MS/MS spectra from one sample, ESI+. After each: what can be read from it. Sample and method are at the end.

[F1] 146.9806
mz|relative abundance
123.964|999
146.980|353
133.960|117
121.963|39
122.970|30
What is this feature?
Likely inorganic or metal-containing ion. Estimated probability 0.80. RT = 10.4 min

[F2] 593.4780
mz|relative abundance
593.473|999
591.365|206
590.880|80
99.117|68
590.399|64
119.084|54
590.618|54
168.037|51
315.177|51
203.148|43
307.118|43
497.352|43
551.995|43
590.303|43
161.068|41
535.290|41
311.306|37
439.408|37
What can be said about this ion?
Ion formula probably C36H65O6+. This scan alone may not settle the call. RT = 10.2 min

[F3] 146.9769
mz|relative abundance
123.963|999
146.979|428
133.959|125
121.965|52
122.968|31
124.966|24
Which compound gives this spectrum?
Likely inorganic or metal-containing ion. Estimated probability 0.80. RT = 10.5 min

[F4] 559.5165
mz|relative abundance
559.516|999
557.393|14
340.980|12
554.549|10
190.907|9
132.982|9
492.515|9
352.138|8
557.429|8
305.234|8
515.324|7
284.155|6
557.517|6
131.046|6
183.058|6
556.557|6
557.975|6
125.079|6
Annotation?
Ion formula probably C34H68N2NaO2+. This ion alone may not settle the call. RT = 10.4 min

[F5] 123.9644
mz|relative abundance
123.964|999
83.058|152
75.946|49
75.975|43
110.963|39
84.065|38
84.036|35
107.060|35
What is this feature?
Likely inorganic or metal-containing ion. This scan alone may not settle the call. Estimated probability 0.59. RT = 10.1 min

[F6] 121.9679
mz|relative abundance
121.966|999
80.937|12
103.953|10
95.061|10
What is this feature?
Likely inorganic or metal-containing ion. Estimated probability 0.80. RT = 10.3 min

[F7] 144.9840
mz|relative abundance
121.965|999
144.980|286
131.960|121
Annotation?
Ion formula probably C5H2N2NaS+. This scan alone may not settle the call. Much of the strong signal is not assigned to this ion. RT = 10.4 min

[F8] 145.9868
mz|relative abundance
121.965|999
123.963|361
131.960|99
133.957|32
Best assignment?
Likely inorganic or metal-containing ion. Estimated probability 0.80. RT = 10.3 min

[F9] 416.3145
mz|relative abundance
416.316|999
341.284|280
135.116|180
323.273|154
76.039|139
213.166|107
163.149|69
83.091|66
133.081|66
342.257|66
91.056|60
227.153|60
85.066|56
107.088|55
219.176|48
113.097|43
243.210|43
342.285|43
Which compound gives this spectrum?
The ion is C26H42NO3+. RT = 10.3 min

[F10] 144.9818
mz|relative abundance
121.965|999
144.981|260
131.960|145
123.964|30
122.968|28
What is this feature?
Likely inorganic or metal-containing ion. Estimated probability 0.80. RT = 10.4 min

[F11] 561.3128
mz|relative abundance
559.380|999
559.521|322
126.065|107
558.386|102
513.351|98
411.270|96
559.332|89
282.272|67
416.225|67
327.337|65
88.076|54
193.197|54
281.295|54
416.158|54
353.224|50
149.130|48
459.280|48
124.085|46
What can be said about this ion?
Fragments with one fitting formula: 126.065 C5H8N3O+, 88.076 C4H10NO+. RT = 10.3 min

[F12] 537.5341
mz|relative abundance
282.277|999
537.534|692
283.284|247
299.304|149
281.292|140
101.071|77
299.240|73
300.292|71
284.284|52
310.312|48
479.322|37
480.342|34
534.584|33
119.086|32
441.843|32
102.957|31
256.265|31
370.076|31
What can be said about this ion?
Tentatively N-[2-(hexadecanoylamino)ethyl]hexadecanamide, CCCCCCCCCCCCCCCC(=O)NCCNC(=O)CCCCCCCCCCCCCCC or a related isomer (C34H68N2O2, [M+H]+). Estimated probability 0.67. RT = 10.4 min.
Peak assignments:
  101.071 C4H9N2O+
  282.277 C18H36NO+
  299.304 C18H39N2O+
  537.534 precursor
Structure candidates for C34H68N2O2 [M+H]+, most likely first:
  N-[2-(hexadecanoylamino)ethyl]hexadecanamide, CCCCCCCCCCCCCCCC(=O)NCCNC(=O)CCCCCCCCCCCCCCC (0.67)
  other (0.33)

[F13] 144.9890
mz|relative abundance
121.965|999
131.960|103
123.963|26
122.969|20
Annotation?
Likely inorganic or metal-containing ion. Estimated probability 0.80. RT = 10.5 min

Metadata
Organism: Homo sapiens
Acquired on: maXis impact HD
Method: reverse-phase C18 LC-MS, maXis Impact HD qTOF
Extract: 90% ethanol-water
Material: stool (fecal swab)
Dataset: American Gut Phase 1 - Metabolomics
Keywords: human, stool, fecal, metabolome
Accession: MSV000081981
